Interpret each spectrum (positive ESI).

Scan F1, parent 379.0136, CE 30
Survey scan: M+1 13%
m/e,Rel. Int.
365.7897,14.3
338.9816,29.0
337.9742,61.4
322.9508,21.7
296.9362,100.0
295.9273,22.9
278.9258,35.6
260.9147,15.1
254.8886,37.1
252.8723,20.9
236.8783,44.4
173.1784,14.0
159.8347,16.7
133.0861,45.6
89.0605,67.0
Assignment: Likely inorganic or metal-containing ion. Confidence 0.80. RT 11.7 min.

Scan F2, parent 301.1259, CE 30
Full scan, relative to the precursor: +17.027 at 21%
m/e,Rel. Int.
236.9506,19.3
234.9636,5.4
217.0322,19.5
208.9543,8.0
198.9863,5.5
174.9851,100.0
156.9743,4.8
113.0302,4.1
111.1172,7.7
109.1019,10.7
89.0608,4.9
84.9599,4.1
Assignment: Formula candidates: C18H21O2S+ 0.23; C12H22NaO7+ 0.14. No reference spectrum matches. RT 11.8 min.

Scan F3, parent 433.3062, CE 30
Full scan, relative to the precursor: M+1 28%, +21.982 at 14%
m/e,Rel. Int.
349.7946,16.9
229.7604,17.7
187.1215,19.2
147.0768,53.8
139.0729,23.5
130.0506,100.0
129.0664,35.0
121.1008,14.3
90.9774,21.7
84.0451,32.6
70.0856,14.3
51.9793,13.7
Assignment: A weak lead: FA 20:4 amide of glutamine, C25H40N2O4, [M+H]+. Confidence 0.52. RT 11.8 min.
Peak assignments: 147.0768 C5H11N2O3+; 130.0506 C5H8NO3+; 129.0664 C5H9N2O2+; 121.1008 C9H13+; 84.0451 C4H6NO+

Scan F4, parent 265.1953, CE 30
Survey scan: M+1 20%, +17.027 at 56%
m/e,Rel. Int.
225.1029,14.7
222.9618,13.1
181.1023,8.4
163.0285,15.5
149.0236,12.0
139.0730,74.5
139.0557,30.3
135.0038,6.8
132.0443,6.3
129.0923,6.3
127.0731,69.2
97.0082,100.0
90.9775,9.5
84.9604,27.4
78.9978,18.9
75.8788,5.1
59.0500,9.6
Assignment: Ion formula probably C20H25+. This ion alone may not settle the call. Much of the strong signal is not assigned to this ion. RT 11.8 min.

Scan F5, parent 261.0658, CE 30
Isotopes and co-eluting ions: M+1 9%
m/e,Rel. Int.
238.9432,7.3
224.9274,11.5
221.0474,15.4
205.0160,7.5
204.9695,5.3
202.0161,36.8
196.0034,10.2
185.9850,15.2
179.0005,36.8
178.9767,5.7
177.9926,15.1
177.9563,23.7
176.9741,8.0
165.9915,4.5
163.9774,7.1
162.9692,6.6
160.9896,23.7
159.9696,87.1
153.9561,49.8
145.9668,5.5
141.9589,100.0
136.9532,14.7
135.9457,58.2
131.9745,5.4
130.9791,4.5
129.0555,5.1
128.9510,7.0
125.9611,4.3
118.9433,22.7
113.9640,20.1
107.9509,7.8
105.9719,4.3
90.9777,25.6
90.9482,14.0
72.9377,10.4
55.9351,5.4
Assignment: Reads as iron adduct ion (FeC9H19NO4+). Confidence 0.83. RT 11.9 min.

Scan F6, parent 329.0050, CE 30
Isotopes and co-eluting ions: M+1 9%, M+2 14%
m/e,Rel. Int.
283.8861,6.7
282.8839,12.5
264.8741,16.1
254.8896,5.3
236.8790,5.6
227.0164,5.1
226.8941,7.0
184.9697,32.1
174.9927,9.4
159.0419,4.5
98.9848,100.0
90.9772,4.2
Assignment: Likely inorganic or metal-containing ion. This scan alone may not settle the call. Confidence 0.78. RT 11.9 min.

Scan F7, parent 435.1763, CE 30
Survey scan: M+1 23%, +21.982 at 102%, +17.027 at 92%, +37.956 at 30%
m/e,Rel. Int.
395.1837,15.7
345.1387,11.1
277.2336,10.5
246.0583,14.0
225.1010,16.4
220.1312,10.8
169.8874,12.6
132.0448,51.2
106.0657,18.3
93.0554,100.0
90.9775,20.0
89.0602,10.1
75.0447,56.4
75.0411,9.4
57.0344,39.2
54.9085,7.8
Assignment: Ion formula probably C21H27N2O8+. Confidence 0.63. RT 11.9 min.
Chance of each structure for C21H26N2O8 [M+H]+: O=C(Nc1ccc(Cc2ccc(NC(=O)OCC(O)CO)cc2)cc1)OCC(O)CO (in silico) (0.18); other (0.82)
Peak assignments: 225.1010 C11H15NO4+•; 132.0448 C8H6NO+; 106.0657 C7H8N+; 93.0554 C3H9O3+; 89.0602 C4H9O2+; 75.0447 C3H7O2+; 57.0344 C3H5O+

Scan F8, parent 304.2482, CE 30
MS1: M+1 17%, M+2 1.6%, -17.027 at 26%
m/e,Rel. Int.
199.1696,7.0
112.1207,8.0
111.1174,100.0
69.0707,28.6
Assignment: Likely 2,2,4-Trimethyl-1,3-pentadienol diisobutyrate, CC(C)C(=O)OCC(C)(C)C(OC(=O)C(C)C)C(C)C (C16H30O4, [M+NH4]+). Class: Carboxylic acids and derivatives. Confidence 0.87. RT 12.0 min.
Chance of each structure for C16H30O4 [M+NH4]+: 2,2,4-Trimethyl-1,3-pentadienol diisobutyrate, CC(C)C(=O)OCC(C)(C)C(OC(=O)C(C)C)C(C)C (0.87); (3-butanoyloxy-2,2,4-trimethylpentyl) butanoate, CCCC(=O)OCC(C)(C)C(OC(=O)CCC)C(C)C (0.04); other (0.09)
Peak assignments: 199.1696 C12H23O2+; 111.1174 C8H15+; 69.0707 C5H9+

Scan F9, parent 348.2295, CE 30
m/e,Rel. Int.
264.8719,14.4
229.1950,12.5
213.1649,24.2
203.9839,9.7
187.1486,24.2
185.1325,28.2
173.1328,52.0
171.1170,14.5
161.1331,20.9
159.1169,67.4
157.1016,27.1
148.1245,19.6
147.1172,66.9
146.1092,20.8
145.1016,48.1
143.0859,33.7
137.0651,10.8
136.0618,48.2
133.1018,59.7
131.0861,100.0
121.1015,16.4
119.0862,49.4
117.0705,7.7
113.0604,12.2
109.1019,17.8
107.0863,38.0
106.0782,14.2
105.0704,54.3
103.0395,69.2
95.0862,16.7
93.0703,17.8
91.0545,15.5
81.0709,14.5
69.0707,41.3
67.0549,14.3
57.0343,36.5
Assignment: No formula scored well. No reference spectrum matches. RT 12.0 min.

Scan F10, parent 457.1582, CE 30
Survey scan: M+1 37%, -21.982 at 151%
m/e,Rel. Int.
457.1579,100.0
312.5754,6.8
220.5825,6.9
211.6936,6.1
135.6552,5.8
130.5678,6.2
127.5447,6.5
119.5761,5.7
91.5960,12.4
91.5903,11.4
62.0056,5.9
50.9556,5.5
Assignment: Ion formula C21H26N2NaO8+; adduct and structure open. This ion alone may not settle the call. RT 12.2 min.

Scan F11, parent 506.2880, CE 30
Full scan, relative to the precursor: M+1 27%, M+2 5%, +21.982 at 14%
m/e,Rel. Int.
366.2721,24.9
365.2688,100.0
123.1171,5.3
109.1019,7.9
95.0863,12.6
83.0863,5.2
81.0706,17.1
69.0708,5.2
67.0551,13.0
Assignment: Ion formula probably C24H45NO8P+. Confidence 0.65. RT 12.2 min.
Peak assignments: 365.2688 C22H37O4+; 123.1171 C9H15+; 109.1019 C8H13+; 95.0863 C7H11+; 83.0863 C6H11+; 81.0706 C6H9+; 69.0708 C5H9+; 67.0551 C5H7+

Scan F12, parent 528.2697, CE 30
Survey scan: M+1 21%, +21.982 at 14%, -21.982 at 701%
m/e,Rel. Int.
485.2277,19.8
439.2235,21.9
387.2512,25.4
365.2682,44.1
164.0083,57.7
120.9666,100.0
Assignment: Ion formula C24H44NNaO8P+; adduct and structure open. Class: Glycerophospholipids. Confidence 0.98. RT 12.2 min.
Peak assignments: 485.2277 C22H39NaO8P+ loss of C2H5N; 439.2235 C21H37NaO6P+ loss of C3H7NO2; 387.2512 C22H36NaO4+; 365.2682 C20H38NaO4+; 164.0083 C2H8NNaO4P+

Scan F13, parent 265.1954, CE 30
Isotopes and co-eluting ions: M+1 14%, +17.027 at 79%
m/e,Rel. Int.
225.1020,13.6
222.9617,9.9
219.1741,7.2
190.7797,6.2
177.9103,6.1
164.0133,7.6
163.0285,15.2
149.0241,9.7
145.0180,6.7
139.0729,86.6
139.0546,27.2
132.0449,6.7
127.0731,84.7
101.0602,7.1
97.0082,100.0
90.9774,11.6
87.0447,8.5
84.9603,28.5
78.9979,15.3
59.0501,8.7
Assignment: No formula scored well. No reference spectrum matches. RT 12.3 min.

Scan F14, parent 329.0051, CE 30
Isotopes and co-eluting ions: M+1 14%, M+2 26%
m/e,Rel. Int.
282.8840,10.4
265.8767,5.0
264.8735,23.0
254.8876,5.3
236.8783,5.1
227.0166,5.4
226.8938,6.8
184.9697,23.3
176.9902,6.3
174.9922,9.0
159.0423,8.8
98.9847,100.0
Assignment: Likely inorganic or metal-containing ion. This scan alone may not settle the call. Confidence 0.78. RT 12.4 min.

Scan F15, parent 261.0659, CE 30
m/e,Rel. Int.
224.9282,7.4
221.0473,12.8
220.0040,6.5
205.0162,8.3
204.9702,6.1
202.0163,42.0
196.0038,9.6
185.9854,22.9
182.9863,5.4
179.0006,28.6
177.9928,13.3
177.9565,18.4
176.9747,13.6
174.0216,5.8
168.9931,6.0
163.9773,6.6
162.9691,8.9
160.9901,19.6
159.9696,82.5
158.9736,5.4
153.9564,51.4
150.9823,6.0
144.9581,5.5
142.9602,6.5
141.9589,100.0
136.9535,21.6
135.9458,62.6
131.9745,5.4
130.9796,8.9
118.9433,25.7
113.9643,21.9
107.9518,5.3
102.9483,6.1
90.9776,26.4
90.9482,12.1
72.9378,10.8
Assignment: Reads as iron adduct ion (FeC9H19NO4+). Confidence 0.83. RT 12.4 min.

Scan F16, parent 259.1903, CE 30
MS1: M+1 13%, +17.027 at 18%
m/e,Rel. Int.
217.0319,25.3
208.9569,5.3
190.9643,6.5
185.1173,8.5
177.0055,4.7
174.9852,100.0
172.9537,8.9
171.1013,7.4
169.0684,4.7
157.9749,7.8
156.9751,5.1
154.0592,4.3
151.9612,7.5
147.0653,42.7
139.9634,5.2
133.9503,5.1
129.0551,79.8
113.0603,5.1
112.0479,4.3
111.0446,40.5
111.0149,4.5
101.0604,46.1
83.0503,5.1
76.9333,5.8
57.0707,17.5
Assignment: [M+H]+ of C14H26O4; best candidate, uncertain: dibutyladipate, CCCCOC(=O)CCCCC(=O)OCCCC. Class: Fatty Acyls. Confidence 0.53. RT 12.4 min.
Chance of each structure for C14H26O4 [M+H]+: dibutyladipate, CCCCOC(=O)CCCCC(=O)OCCCC (0.53); Diisobutyl adipate, CC(C)COC(=O)CCCCC(=O)OCC(C)C (0.19); other (0.28)
Peak assignments: 185.1173 C10H17O3+ loss of C4H10O; 171.1013 C9H15O3+ loss of C5H12O; 147.0653 C6H11O4+; 129.0551 C6H9O3+; 113.0603 C6H9O2+; 111.0446 C6H7O2+; 101.0604 C5H9O2+; 83.0503 C5H7O+; 57.0707 C4H9+

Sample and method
Species named by the depositors: Reticulitermes speratus
MS platform: Q Exactive
Run details: organism: Reticulitermes speratus; tissue: Soldier midgut content; isolate: SMC_MT552
Accession: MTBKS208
